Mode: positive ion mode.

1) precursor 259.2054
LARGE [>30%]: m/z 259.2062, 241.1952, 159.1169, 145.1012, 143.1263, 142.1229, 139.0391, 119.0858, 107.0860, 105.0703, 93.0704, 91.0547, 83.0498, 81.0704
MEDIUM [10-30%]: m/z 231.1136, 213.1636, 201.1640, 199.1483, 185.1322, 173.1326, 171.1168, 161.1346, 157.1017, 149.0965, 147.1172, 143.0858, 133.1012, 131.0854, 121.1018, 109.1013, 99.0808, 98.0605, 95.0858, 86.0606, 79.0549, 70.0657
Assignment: Neutral losses: H2O to 241.1952, C2H6O to 213.1636. By mass alone: 173.1326 C13H17+, 171.1168 C13H15+, 159.1169 C12H15+, 157.1017 C12H13+, 149.0965 C10H13O+, 147.1172 C11H15+, 145.1012 C11H13+, 143.0858 C11H11+, 133.1012 C10H13+, 131.0854 C10H11+, 121.1018 C9H13+, 119.0858 C9H11+, 109.1013 C8H13+, 107.0860 C8H11+, 105.0703 C8H9+, 99.0808 C6H11O+, 95.0858 C7H11+, 93.0704 C7H9+, 91.0547 C7H7+, 83.0498 C5H7O+, 81.0704 C6H9+, 79.0549 C6H7+. Formula: undetermined. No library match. Retention 10.5 min.

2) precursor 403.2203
LARGE [>30%]: m/z 403.2199 [C20H32N2NaO5+ precursor]
MEDIUM [10-30%]: m/z 306.1675 [C15H25NNaO4+ loss of C5H7NO], 138.0527 [C5H9NNaO2+]
SMALL [<10%]: m/z 385.2094 [C20H30N2NaO4+ loss of H2O], 343.2008, 288.1572 [C15H23NNaO3+], 262.1775 [C14H25NNaO2+], 237.1466 [C12H22NaO3+], 219.1351, 212.9736, 207.0740 [C8H12N2NaO3+], 194.1176 [C11H16NO2+], 189.0633 [C8H10N2NaO2+], 167.1434, 164.0692, 151.1481 [C11H19+], 149.1327 [C11H17+], 139.0866 [C7H11N2O+], 123.1169 [C9H15+], 121.1013, 121.0652 [C8H9O+], 119.0495 [C8H7O+], 116.0707 [C5H10NO2+], 110.0216 [C3H5NNaO2+], 109.1015 [C8H13+], 107.0861 [C8H11+], 105.0340 [C7H5O+], 95.0860 [C7H11+], 93.0702 [C7H9+], 91.0548 [C7H7+], 86.0972 [C5H12N+], 84.0449 [C4H6NO+], 83.0862, 81.0704 [C6H9+], 73.0654 [C4H9O+], 70.0659 [C4H8N+]
Assignment: Tentative composition C20H32N2NaO5+. Retention 10.5 min.

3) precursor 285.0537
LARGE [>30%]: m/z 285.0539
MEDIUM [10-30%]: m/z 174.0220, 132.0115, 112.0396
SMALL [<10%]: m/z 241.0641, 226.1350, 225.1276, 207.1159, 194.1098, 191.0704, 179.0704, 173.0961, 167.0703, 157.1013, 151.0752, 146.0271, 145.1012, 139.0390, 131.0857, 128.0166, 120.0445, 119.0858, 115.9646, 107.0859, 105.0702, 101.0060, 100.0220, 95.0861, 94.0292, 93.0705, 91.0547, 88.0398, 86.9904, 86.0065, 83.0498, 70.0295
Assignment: Formula candidates: C11H13N2O5S+, score 0.82. Top candidate: [M+H]+ of C11H12N2O5S. Assuming C11H13N2O5S+: assigned ions: 241.0641 C10H13N2O3S+, 191.0704 C11H11O3+, 174.0220 C6H8NO3S+, 146.0271 C5H8NO2S+, 145.1012 C11H13+, 139.0390 C7H7O3+, 132.0115 C4H6NO2S+, 131.0857 C10H11+, 128.0166 C5H6NOS+, 120.0445 C7H6NO+, 119.0858 C9H11+, 112.0396 C5H6NO2+, 107.0859 C8H11+, 101.0060 C4H5OS+, 95.0861 C7H11+, 93.0705 C7H9+, 91.0547 C7H7+, 88.0398 C3H6NO2+, 86.9904 C3H3OS+, 86.0065 C3H4NS+, 83.0498 C5H7O+, 70.0295 C3H4NO+. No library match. Retention 10.8 min.

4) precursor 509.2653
LARGE [>30%]: m/z 491.2522, 473.2443 [C29H33N2O4+ loss of 2 H2O], 455.2326 [C29H31N2O3+ loss of 3 H2O], 449.2077 [C26H29N2O5+ loss of C3H8O], 308.1645 [C20H22NO2+], 290.1540 [C20H20NO+], 183.0766 [C8H11N2O3+], 182.0814 [C9H12NO3+], 140.0705 [C7H10NO2+]
MEDIUM [10-30%]: m/z 456.2179 [C29H30NO4+ loss of 2 H2O + NH3], 438.2077 [C29H28NO3+ loss of H9NO3], 389.1841 [C21H27NO6+•], 293.1541 [C20H21O2+], 275.1419, 268.1335 [C17H18NO2+], 265.1590 [C19H21O+], 208.1125 [C15H14N+], 193.0980 [C10H13N2O2+], 164.0705 [C9H10NO2+], 139.0865 [C7H11N2O+], 122.0602 [C7H8NO+], 98.0605 [C5H8NO+], 97.0768 [C5H9N2+], 70.0658 [C4H8N+]
SMALL [<10%]: m/z 418.1994, 366.1558, 248.1440 [C18H18N+], 227.1434 [C16H19O+], 184.0608 [C8H10NO4+], 138.0548 [C7H8NO2+], 123.0439 [C7H7O2+], 111.0445 [C6H7O2+], 105.0703 [C8H9+], 95.0495 [C6H7O+], 91.0548 [C7H7+], 86.0969 [C5H12N+]
Assignment: C29H37N2O6+; most likely C29H36N2O6 as [M+H]+. No structure assigned. A better scan would help confirm this. Retention 10.9 min.

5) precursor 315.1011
LARGE [>30%]: m/z 315.1017 [C13H19N2O5S+ precursor], 174.0584 [C7H12NO2S+], 128.0531 [C6H10NS+]
MEDIUM [10-30%]: m/z 271.1101, 184.0607 [C8H10NO4+], 139.0868 [C7H11N2O+], 139.0391 [C7H7O3+], 126.0374 [C6H8NS+], 105.0705 [C8H9+], 100.0398 [C4H6NO2+], 95.0860 [C7H11+], 81.0704 [C6H9+]
SMALL [<10%]: m/z 269.0948, 225.1053 [C11H17N2OS+ loss of C2H2O4], 223.0955, 160.0426 [C6H10NO2S+], 156.0664 [C7H10NO3+], 146.0631 [C6H12NOS+], 143.0860 [C11H11+], 137.0704 [C7H9N2O+], 136.1125 [C9H14N+], 135.0803 [C9H11O+], 133.1014 [C10H13+], 131.0859 [C10H11+], 121.1014 [C9H13+], 119.0859 [C9H11+], 112.0760 [C6H10NO+], 109.1014 [C8H13+], 107.0860 [C8H11+], 98.0606 [C5H8NO+], 93.0702 [C7H9+], 91.0548 [C7H7+], 87.0269 [C4H7S+], 86.0970 [C5H12N+], 83.0498 [C5H7O+], 79.0549 [C6H7+]
Assignment: Tentative composition C13H19N2O5S+. Retention 11.1 min.

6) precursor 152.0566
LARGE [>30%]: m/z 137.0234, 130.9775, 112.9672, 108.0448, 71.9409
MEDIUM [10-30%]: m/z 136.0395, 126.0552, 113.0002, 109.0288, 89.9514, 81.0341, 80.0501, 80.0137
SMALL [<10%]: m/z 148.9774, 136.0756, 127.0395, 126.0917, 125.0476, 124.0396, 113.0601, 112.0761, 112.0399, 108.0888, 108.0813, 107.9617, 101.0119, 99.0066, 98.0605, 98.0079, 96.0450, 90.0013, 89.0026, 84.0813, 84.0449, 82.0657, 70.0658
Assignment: Tentative composition C5H6N5O+. The call may need more than this one scan. Much of the strong signal is not assigned to this ion. Retention 11.1 min.

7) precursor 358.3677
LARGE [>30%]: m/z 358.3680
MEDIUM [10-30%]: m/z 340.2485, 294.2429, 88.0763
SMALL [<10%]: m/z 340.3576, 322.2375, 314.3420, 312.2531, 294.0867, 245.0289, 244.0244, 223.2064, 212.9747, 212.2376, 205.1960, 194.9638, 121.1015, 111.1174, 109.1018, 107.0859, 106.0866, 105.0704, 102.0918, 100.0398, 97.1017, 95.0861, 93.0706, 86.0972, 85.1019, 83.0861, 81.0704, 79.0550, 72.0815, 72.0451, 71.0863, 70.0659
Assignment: C22H48NO2+; most likely C22H47NO2 as [M+H]+. No structure assigned. Retention 11.1 min.

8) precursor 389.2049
LARGE [>30%]: m/z 389.2045 [C19H30N2NaO5+ precursor]
MEDIUM [10-30%]: m/z 361.2098 [C18H30N2NaO4+ loss of CO], 124.0371 [C4H7NNaO2+]
SMALL [<10%]: m/z 345.2141, 317.1830, 306.1681 [C15H25NNaO4+ loss of C4H5NO], 305.1830, 288.1570 [C15H23NNaO3+], 237.1469 [C12H22NaO3+], 193.0584 [C7H10N2NaO3+], 165.0637 [C6H10N2NaO2+], 151.1481 [C11H19+], 149.0690, 110.0216 [C3H5NNaO2+], 109.1015 [C8H13+], 96.0424 [C3H7NNaO+], 95.0861 [C7H11+], 86.0970, 81.0704 [C6H9+], 73.0654
Assignment: Tentative composition C19H30N2NaO5+. Retention 11.2 min.

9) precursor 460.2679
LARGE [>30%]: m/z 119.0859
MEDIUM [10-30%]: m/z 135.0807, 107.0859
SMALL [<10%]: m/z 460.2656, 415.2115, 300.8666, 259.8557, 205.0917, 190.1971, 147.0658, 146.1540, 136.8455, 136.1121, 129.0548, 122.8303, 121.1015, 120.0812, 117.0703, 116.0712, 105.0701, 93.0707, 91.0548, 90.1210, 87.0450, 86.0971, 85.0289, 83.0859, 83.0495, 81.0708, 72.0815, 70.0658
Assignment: By mass alone: 135.0807 C9H11O+, 119.0859 C9H11+, 107.0859 C8H11+, 105.0701 C8H9+, 91.0548 C7H7+, 86.0971 C5H12N+, 72.0815 C4H10N+. Formula candidates: C26H38NO6+, score 0.26. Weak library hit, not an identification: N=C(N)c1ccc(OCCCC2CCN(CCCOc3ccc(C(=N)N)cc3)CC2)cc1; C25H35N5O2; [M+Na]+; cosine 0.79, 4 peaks. Retention 11.3 min.

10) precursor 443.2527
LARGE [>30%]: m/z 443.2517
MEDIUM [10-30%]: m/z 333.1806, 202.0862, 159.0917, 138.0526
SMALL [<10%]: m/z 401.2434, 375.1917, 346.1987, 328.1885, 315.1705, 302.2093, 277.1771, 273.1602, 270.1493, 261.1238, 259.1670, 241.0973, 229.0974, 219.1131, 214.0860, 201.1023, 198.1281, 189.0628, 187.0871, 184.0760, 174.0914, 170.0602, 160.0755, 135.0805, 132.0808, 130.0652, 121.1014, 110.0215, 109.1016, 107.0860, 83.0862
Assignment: Neutral losses: C5H8 to 375.1917. By mass alone: 159.0917 C10H11N2+, 135.0805 C9H11O+, 132.0808 C9H10N+, 130.0652 C9H8N+, 121.1014 C9H13+, 109.1016 C8H13+, 107.0860 C8H11+, 83.0862 C6H11+. Formula candidates: C25H35N2O5+, score 0.14. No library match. Retention 11.4 min.

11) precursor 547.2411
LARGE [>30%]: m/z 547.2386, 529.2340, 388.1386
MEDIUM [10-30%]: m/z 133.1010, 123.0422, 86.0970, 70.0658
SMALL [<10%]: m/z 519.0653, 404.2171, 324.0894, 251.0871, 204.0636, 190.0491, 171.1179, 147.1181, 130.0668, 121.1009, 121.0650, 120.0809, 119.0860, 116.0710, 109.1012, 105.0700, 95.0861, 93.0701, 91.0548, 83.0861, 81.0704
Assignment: By mass alone: 133.1010 C10H13+, 121.1009 C9H13+, 121.0650 C8H9O+, 120.0809 C8H10N+, 119.0860 C9H11+, 116.0710 C5H10NO2+, 109.1012 C8H13+, 105.0700 C8H9+, 95.0861 C7H11+, 93.0701 C7H9+, 91.0548 C7H7+, 86.0970 C5H12N+, 83.0861 C6H11+, 81.0704 C6H9+, 70.0658 C4H8N+. Formula: undetermined. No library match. Retention 11.4 min.

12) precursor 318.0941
LARGE [>30%]: m/z 318.0955 [C14H17NNaO6+ precursor]
MEDIUM [10-30%]: m/z 272.0884, 188.0683 [C9H11NNaO2+], 171.0260 [C5H8NaO5+], 134.9818, 86.0968 [C5H12N+]
SMALL [<10%]: m/z 300.0862, 297.1609, 286.1075, 282.1372, 277.2140, 277.1772, 277.1421, 277.0808, 272.1273, 258.1130, 256.2652, 240.1019, 225.0801, 204.0500 [C7H10NO6+], 153.0163 [C5H6NaO4+], 143.1071 [C8H15O2+], 142.0627 [C8H9NNa+], 138.0554 [C7H8NO2+], 123.0812 [C8H11O+], 123.0323, 107.0500 [C7H7O+], 105.0706 [C8H9+], 103.0546 [C8H7+], 99.0445 [C5H7O2+], 97.0655 [C6H9O+], 96.9959, 95.0864 [C7H11+], 91.0550 [C7H7+], 79.0552 [C6H7+], 72.0816 [C4H10N+]
Assignment: C14H17NNaO6+; most likely C14H17NO6 as [M+Na]+. No structure assigned. A better scan would help confirm this. Retention 11.4 min.

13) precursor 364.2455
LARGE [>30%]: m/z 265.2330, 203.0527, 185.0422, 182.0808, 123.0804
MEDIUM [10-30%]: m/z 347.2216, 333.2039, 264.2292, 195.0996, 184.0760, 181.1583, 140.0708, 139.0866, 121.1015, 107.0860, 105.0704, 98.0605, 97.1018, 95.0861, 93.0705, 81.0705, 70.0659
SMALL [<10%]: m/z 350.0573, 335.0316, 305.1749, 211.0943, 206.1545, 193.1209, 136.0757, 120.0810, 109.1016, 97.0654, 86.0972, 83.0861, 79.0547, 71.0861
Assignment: Tentative composition C19H35NNaO4+. This ion alone may not settle the call. Retention 11.5 min.

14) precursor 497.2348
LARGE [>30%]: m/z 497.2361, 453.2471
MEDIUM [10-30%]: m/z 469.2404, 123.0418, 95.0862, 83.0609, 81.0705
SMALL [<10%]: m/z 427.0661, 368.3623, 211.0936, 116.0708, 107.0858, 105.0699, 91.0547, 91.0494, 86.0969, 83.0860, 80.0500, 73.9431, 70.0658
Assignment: Neutral losses: CO to 469.2404, CO2 to 453.2471. By mass alone: 116.0708 C5H10NO2+, 107.0858 C8H11+, 105.0699 C8H9+, 95.0862 C7H11+, 91.0547 C7H7+, 86.0969 C5H12N+, 83.0860 C6H11+, 83.0609 C4H7N2+, 81.0705 C6H9+, 80.0500 C5H6N+, 70.0658 C4H8N+. Formula: undetermined. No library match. Retention 11.5 min.

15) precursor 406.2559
LARGE [>30%]: m/z 406.2567 [C21H37NNaO5+ precursor], 306.2403 [C17H33NNaO2+]
SMALL [<10%]: m/z 392.8445, 388.1358, 263.0714, 245.0598, 205.0670, 204.0619, 203.0554, 189.0690, 185.0795, 174.0590, 160.0426, 144.0659, 128.0531, 123.0057, 107.0862, 98.0604, 97.0650, 86.0972, 81.0704, 70.0660
Assignment: Tentative composition C21H37NNaO5+. Retention 11.5 min.

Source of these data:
Species: Streptomyces clavuligerus
Mass spectrometer: Q Exactive
This injection: extract: methanol; genotype: nocE overexpression
Dataset: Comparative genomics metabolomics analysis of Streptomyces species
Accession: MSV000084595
